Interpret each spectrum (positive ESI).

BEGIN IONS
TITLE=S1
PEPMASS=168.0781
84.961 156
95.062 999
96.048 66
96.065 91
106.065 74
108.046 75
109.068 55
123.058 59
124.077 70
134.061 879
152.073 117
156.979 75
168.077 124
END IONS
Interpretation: Spinacine, O=C(O)C1Cc2[nH]cnc2CN1; C7H9N3O2, [M+H]+. No standard was run. Much of the strong signal is not assigned to this ion. It comes off at 0.3 min.

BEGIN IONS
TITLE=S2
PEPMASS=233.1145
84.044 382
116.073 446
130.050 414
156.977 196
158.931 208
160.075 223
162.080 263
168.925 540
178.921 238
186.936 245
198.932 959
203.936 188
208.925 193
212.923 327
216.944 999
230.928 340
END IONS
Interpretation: Ion formula C9H17N2O5+; adduct and structure open. A better scan would help confirm this. Much of the strong signal is not assigned to this ion. It comes off at 0.9 min.

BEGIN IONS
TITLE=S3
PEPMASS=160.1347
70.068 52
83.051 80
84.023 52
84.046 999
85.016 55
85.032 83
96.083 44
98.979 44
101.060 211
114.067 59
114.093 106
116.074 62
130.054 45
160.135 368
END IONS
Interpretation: Tentative composition C8H18NO2+. Estimated probability 0.89. It comes off at 0.3 min.
Peaks:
- 160.135 precursor
- 114.093 C6H12NO+ (C2H6O lost)
- 101.060 C5H9O2+ (C3H9N lost)
- 84.046 C4H6NO+ (C4H12O lost)
- 83.051 C5H7O+ (C3H11NO lost)

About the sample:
Organism or sample type: Mus musculus
MS platform: maXis
Study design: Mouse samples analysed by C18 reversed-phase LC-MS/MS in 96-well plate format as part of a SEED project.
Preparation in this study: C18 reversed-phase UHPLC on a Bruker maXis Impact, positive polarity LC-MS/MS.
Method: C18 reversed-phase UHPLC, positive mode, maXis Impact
Title: SEED - select analysis files
Tags: SEED
MassIVE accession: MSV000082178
